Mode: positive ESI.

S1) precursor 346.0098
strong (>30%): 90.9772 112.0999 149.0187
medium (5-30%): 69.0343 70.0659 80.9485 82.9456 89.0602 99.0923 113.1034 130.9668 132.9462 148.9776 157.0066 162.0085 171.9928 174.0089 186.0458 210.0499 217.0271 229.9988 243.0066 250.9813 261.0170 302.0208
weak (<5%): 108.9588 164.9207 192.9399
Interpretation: Probably not a sample metabolite as such: iron adduct ion, FeC10H14N2O8+. This scan alone may not settle the call. It comes off at 19.1 min.

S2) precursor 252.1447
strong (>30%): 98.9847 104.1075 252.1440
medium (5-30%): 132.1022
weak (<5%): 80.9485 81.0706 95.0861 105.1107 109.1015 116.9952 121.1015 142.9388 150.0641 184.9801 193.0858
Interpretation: Likely formula C10H22NO6 ([M]+, ion C10H22NO6+). This scan alone may not settle the call. It comes off at 19.2 min.
Peaks:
- 104.1075 = C5H14NO+
- 132.1022 = C6H14NO2+
- 252.1440 = precursor
Candidates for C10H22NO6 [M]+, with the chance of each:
- C[N+](C)(C)CCOC(=O)C(O)C(O)C(O)CO (in silico) 14%
- other 86%

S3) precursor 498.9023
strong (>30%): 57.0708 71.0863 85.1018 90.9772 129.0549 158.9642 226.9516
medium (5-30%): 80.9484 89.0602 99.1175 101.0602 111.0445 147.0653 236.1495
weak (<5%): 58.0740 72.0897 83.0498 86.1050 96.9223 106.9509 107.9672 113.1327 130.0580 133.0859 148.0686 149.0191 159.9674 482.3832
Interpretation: Probably not a sample metabolite as such: salt cluster ion, C7H3O10F6Na6+. This scan alone may not settle the call. It comes off at 19.2 min.

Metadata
Species: Mus musculus
Mass spectrometer: Q Exactive Plus
Run details: strain: Neuro-2a; material: cells; treatment: imidacloprid
Data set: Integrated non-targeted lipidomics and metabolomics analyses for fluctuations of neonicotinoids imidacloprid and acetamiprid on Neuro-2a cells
